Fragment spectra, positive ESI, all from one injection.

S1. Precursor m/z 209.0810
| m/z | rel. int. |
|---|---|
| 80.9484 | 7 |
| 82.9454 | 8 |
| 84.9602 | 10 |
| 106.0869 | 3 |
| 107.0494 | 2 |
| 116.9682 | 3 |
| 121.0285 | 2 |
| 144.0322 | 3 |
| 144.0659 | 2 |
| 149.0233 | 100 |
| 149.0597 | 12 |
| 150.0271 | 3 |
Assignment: Tentative composition C11H13O4+. This spectrum alone may not be enough to confirm it. (p = 0.83). Eluted at 94 s.
Ranked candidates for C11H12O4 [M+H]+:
- 2-propoxycarbonylbenzoic acid, CCCOC(=O)c1ccccc1C(=O)O: 15%
- not listed: 85%
Peak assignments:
- 149.0233 = C8H5O3+ (loss of C3H8O)
- 149.0597 = C9H9O2+ (loss of C2H4O2)

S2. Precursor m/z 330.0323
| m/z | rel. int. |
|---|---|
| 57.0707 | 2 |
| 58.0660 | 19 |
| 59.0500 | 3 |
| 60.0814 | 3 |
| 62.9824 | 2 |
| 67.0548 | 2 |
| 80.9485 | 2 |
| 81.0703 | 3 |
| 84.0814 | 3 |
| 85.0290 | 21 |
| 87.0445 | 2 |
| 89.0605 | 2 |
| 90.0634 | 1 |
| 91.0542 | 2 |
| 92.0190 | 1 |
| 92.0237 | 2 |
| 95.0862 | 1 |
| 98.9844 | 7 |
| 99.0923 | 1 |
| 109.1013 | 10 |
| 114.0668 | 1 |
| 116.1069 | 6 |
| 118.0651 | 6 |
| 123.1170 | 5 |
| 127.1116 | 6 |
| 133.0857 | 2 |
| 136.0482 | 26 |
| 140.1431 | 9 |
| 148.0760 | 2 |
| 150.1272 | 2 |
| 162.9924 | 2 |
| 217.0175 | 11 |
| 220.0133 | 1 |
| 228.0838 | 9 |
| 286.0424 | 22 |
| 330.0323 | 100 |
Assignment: Composition C15H14ClNNaO2S+; not identified further. This ion alone may not settle the call. Eluted at 102 s.

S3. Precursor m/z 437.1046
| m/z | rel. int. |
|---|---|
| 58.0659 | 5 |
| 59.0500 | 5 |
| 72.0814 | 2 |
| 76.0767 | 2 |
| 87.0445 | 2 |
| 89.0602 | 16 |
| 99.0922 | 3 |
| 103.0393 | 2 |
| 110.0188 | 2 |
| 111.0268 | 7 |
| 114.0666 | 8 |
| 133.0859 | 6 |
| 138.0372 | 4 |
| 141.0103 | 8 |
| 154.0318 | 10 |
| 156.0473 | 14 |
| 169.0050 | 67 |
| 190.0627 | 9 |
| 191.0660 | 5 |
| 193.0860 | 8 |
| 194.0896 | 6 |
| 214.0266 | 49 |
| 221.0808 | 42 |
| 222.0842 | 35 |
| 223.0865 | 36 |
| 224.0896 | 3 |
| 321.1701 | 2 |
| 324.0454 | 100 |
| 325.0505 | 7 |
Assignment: By mass alone: 133.0859 C6H13O3+, 114.0666 C4H8N3O+, 89.0602 C4H9O2+. No confident formula. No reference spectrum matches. Eluted at 102 s.

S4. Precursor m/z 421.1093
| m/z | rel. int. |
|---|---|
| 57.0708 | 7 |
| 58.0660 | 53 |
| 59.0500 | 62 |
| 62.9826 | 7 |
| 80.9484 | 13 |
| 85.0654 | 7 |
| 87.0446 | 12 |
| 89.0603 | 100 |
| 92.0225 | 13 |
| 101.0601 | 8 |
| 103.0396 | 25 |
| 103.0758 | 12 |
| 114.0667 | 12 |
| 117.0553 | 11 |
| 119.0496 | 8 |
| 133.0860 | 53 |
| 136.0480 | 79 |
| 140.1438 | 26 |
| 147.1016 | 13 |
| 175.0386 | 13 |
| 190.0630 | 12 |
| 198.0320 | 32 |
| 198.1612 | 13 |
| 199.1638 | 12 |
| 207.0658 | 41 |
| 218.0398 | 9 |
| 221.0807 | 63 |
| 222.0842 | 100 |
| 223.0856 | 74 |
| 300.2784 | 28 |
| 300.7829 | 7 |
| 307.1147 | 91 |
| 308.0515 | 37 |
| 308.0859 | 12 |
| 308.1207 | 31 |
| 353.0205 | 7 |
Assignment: By mass alone: 147.1016 C7H15O3+, 140.1438 C9H18N+, 133.0860 C6H13O3+, 117.0553 C5H9O3+, 114.0667 C4H8N3O+, 103.0758 C5H11O2+, 103.0396 C4H7O3+, 101.0601 C5H9O2+, 89.0603 C4H9O2+, 87.0446 C4H7O2+, 85.0654 C5H9O+. No confident formula. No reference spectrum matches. Eluted at 102 s.

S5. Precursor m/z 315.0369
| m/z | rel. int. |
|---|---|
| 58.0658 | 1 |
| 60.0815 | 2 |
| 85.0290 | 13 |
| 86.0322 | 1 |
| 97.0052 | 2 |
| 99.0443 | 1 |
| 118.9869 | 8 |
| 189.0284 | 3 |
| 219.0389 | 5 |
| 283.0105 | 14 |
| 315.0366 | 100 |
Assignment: Ion C7H18NaO8P2+, likely [M+Na]+ of C7H18O8P2; structure open. (p = 0.86). Eluted at 103 s.
Peak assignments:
- 85.0290 = C4H5O2+
- 118.9869 = CH5NaO3P+ (loss of C6H13O5P)
- 189.0284 = C5H11NaO4P+ (loss of C2H7O4P)
- 315.0366 = C7H18NaO8P2+ precursor

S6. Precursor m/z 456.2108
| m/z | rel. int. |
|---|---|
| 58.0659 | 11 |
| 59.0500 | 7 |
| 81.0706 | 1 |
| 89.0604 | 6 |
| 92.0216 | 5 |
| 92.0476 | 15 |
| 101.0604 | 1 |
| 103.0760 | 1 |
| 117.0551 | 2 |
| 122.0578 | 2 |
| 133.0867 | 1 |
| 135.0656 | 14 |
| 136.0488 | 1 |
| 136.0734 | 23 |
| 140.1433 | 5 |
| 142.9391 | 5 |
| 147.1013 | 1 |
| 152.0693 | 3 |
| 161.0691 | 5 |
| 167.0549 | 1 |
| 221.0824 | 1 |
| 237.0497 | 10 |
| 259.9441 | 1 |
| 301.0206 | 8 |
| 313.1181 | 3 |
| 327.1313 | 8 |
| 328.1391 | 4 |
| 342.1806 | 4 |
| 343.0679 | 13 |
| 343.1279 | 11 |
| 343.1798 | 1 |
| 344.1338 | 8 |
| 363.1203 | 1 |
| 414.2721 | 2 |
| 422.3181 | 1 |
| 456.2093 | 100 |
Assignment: [M+Na]+ of C22H31N3O6; a weak lead is COc1cc(C=CC(=O)N2CC[N+]([O-])(CC(=O)N3CCCC3)CC2)cc(OC)c1OC or something close to it. This ion alone may not settle the call. (p = 0.50). Eluted at 104 s.
Peak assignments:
- 58.0659 = C3H8N+
- 59.0500 = C3H7O+
- 92.0476 = C4H7NNa+
- 101.0604 = C5H9O2+
- 103.0760 = C5H11O2+
- 117.0551 = C5H9O3+
- 122.0578 = C5H9NNaO+
- 135.0656 = C5H11O4+
- 136.0488 = C4H7N3NaO+
- 136.0734 = C6H11NNaO+
- 140.1433 = C9H18N+
- 152.0693 = C6H11NNaO2+
- 161.0691 = C7H10N2NaO+
- 167.0549 = C5H11O6+
- 221.0824 = C12H13O4+
- 237.0497 = C8H10N2NaO5+
- 342.1806 = C17H25N3NaO3+ (loss of C5H6O3)
- 343.1279 = C16H20N2NaO5+ (loss of C6H11NO)
- 456.2093 = C22H31N3NaO6+ precursor

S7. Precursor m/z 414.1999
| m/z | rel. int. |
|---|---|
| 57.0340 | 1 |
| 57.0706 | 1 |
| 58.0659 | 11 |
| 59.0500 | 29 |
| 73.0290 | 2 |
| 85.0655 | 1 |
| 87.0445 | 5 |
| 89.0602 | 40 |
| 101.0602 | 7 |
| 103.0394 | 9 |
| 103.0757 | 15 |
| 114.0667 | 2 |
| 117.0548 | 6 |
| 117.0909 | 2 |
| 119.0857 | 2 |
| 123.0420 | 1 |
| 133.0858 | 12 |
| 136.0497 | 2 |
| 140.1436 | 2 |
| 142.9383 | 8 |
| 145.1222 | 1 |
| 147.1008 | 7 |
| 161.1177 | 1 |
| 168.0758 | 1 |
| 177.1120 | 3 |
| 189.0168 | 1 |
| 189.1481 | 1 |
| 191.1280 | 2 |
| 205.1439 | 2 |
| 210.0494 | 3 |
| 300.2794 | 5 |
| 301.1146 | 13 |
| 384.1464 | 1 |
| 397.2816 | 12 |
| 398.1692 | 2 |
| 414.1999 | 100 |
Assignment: By mass alone: 117.0909 C6H13O2+, 117.0548 C5H9O3+, 103.0757 C5H11O2+, 103.0394 C4H7O3+, 101.0602 C5H9O2+, 89.0602 C4H9O2+, 87.0445 C4H7O2+. No confident formula. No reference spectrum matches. Eluted at 106 s.

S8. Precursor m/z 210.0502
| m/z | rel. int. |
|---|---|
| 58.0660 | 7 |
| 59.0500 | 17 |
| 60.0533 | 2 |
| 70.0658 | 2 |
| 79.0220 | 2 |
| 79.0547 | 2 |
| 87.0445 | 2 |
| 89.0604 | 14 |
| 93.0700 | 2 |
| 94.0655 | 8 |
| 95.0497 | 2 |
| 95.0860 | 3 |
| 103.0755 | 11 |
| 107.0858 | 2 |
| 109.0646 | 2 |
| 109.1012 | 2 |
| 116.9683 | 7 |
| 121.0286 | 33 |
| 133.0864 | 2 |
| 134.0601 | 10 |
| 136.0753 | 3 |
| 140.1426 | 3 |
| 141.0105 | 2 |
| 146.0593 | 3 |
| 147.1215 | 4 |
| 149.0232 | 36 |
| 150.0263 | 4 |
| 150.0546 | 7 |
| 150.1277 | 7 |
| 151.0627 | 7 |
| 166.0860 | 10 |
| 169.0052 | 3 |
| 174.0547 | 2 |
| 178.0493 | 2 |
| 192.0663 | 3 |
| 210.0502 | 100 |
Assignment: By mass alone: 89.0604 C4H9O2+, 87.0445 C4H7O2+. No confident formula. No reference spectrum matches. Eluted at 106 s.

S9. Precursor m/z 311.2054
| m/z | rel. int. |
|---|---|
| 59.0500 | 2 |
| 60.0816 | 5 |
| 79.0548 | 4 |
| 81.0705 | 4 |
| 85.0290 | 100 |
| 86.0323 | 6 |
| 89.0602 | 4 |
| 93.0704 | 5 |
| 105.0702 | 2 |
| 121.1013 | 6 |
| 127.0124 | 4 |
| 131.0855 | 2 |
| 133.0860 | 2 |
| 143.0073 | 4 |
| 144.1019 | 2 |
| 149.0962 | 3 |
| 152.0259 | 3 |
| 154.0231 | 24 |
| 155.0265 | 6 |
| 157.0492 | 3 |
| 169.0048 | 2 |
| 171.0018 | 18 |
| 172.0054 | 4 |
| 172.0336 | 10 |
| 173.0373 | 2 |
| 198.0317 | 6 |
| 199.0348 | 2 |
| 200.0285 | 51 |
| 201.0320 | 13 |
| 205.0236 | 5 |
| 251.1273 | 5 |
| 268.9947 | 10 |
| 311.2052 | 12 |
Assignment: By mass alone: 121.1013 C9H13+, 85.0290 C4H5O2+. No confident formula. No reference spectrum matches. Eluted at 107 s.

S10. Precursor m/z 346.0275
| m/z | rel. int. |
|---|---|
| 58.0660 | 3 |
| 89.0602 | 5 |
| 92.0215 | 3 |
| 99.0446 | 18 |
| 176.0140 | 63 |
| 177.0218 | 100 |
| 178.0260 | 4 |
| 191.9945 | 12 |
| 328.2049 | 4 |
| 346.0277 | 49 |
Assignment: By mass alone: 99.0446 C5H7O2+. No confident formula. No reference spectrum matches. Eluted at 109 s.

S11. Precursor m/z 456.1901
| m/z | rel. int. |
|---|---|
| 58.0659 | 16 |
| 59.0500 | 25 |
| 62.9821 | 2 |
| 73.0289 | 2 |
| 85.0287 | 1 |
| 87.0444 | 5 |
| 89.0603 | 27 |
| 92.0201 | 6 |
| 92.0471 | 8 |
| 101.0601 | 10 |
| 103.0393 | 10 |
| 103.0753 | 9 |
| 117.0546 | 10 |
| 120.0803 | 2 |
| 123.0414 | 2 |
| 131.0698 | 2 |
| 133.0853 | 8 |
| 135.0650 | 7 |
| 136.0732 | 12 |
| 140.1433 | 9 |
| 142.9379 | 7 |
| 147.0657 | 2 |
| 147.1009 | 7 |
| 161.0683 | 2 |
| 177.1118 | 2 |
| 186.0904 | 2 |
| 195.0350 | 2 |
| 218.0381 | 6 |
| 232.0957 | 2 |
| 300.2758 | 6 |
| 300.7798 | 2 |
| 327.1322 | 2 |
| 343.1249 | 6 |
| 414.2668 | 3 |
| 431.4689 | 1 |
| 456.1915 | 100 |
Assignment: By mass alone: 147.0657 C6H11O4+, 117.0546 C5H9O3+, 103.0753 C5H11O2+, 103.0393 C4H7O3+, 101.0601 C5H9O2+, 89.0603 C4H9O2+, 87.0444 C4H7O2+, 85.0287 C4H5O2+, 73.0289 C3H5O2+. No confident formula. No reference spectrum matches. Eluted at 109 s.

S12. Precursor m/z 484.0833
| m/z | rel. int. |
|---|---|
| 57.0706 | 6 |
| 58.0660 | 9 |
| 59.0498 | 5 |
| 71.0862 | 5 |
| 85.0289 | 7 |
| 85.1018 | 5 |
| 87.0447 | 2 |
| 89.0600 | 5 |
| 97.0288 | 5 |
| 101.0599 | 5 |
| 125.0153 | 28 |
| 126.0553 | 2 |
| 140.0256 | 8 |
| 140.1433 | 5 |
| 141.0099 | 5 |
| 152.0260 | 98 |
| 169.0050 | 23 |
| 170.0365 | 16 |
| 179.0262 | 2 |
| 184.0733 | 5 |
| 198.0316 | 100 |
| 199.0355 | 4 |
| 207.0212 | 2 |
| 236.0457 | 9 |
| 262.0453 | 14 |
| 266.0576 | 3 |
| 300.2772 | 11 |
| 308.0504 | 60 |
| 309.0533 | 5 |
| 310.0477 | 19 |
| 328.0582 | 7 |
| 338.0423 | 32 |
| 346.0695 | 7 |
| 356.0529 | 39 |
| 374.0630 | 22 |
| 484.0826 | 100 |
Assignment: [M+H]+ of C21H22ClNO8S; a weak lead is O=C(O)C1OC(OC(=O)C(c2ccccc2Cl)N2CCc3sccc3C2)C(O)C(O)C1O or something close to it. Likely class: Organooxygen compounds. (p = 0.70). Eluted at 109 s.
Ranked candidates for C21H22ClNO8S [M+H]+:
- O=C(O)C1OC(OC(=O)C(c2ccccc2Cl)N2CCc3sccc3C2)C(O)C(O)C1O: 70%
- not listed: 30%
Peak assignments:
- 57.0706 = C4H9+
- 58.0660 = C3H8N+
- 59.0498 = C3H7O+
- 71.0862 = C5H11+
- 85.0289 = C4H5O2+
- 85.1018 = C6H13+
- 89.0600 = C4H9O2+
- 97.0288 = C5H5O2+
- 101.0599 = C5H9O2+
- 125.0153 = C7H6Cl+
- 140.0256 = C7H7ClN+
- 140.1433 = C9H18N+
- 141.0099 = C7H6ClO+
- 152.0260 = C8H7ClN+
- 169.0050 = C8H6ClO2+
- 170.0365 = C8H9ClNO+
- 184.0733 = C6H15ClNO3+
- 198.0316 = C9H9ClNO2+
- 262.0453 = C14H13ClNS+
- 308.0504 = C18H12O3S+•
- 310.0477 = C14H13ClNO5+ (loss of C7H10O3S)
- 346.0695 = C14H17ClNO7+ (loss of C7H6OS)
- 374.0630 = C19H17ClNO3S+ (loss of C2H6O5)
- 484.0826 = C21H23ClNO8S+ precursor

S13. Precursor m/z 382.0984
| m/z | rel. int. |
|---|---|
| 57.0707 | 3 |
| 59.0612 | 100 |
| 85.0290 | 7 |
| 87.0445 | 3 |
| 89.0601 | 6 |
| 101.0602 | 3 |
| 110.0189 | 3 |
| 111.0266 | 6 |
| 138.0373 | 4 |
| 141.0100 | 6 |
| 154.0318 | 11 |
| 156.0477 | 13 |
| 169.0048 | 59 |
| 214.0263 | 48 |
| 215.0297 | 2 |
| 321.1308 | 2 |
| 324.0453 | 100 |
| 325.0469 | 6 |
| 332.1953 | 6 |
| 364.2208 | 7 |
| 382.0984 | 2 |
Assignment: By mass alone: 89.0601 C4H9O2+, 85.0290 C4H5O2+. No confident formula. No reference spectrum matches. Eluted at 113 s.

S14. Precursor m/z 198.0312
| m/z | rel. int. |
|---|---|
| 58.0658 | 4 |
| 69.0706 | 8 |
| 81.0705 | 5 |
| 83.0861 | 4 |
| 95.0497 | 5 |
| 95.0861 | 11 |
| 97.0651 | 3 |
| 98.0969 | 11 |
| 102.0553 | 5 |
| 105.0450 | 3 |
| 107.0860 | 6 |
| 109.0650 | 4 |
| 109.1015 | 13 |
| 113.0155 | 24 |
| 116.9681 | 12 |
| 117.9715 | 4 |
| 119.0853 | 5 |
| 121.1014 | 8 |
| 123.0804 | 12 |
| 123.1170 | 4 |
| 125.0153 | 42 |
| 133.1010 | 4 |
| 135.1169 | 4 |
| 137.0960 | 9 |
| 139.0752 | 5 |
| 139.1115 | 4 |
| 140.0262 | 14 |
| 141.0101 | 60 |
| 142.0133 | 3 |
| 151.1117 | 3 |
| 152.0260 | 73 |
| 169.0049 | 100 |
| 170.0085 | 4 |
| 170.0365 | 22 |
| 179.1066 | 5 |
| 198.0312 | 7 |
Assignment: Ion C9H9ClNO2+, likely [M+H]+ of C9H8ClNO2; structure open. (p = 0.81). Eluted at 113 s.
Peak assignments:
- 81.0705 = C6H9+ (loss of C3ClNO2)
- 95.0497 = C6H7O+ (loss of C3H2ClNO)
- 113.0155 = C6H6Cl+ (loss of C3H3NO2)
- 125.0153 = C7H6Cl+ (loss of C2H3NO2)
- 140.0262 = C7H7ClN+ (loss of C2H2O2)
- 141.0101 = C7H6ClO+ (loss of C2H3NO)
- 152.0260 = C8H7ClN+ (loss of CH2O2)
- 169.0049 = C8H6ClO2+ (loss of CH3N)
- 170.0365 = C8H9ClNO+ (loss of CO)
- 198.0312 = C9H9ClNO2+ precursor

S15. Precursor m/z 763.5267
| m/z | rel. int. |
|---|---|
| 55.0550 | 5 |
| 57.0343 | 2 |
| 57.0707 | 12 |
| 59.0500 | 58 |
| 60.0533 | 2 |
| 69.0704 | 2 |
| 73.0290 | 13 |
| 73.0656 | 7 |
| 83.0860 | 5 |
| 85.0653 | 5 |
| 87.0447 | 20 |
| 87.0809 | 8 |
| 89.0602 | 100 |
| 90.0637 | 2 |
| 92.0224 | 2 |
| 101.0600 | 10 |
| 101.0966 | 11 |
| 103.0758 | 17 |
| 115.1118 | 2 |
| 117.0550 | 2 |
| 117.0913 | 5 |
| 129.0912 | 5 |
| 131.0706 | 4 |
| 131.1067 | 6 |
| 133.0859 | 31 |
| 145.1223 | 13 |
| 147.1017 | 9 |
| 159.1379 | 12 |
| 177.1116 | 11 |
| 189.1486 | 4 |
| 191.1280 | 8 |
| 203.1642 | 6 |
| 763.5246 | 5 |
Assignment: By mass alone: 159.1379 C9H19O2+, 147.1017 C7H15O3+, 145.1223 C8H17O2+, 133.0859 C6H13O3+, 131.1067 C7H15O2+, 129.0912 C7H13O2+, 103.0758 C5H11O2+, 101.0966 C6H13O+, 101.0600 C5H9O2+, 89.0602 C4H9O2+, 87.0809 C5H11O+, 87.0447 C4H7O2+, 85.0653 C5H9O+, 83.0860 C6H11+, 73.0290 C3H5O2+. No confident formula. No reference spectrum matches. Eluted at 123 s.

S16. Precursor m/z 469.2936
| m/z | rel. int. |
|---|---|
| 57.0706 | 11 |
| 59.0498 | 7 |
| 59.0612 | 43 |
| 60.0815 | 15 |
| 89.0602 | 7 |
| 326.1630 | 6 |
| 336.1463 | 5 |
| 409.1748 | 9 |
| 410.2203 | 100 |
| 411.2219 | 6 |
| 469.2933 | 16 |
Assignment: By mass alone: 89.0602 C4H9O2+, 59.0498 C3H7O+. No confident formula. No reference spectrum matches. Eluted at 136 s.

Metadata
Organism: Homo sapiens
MS platform: Q-Exactive MS
Study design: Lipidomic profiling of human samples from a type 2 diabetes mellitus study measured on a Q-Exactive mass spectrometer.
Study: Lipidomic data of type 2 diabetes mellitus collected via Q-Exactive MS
